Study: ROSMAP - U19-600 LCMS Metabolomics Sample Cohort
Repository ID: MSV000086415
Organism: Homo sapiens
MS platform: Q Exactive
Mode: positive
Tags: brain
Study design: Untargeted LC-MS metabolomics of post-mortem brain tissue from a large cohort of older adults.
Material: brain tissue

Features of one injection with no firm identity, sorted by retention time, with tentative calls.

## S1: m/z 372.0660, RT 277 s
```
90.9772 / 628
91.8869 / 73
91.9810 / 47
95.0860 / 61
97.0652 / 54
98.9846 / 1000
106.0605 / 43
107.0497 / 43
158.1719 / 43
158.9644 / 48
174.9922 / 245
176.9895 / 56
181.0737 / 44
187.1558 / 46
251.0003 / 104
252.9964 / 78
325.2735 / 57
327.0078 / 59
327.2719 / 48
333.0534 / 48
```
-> Likely inorganic or metal-containing ion. This scan alone may not settle the call.

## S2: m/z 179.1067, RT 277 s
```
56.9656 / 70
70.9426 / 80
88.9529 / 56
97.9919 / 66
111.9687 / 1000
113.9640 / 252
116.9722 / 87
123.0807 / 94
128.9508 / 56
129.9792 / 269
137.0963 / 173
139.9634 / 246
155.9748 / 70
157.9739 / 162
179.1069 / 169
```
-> Tentative composition C11H15O2+. This scan alone may not settle the call. Much of the strong signal is not assigned to this ion.

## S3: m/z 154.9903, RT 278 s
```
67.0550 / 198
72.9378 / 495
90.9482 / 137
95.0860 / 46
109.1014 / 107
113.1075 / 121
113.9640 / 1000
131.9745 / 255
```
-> Probably not a sample metabolite as such: iron adduct ion, FeC4H7N2O+.
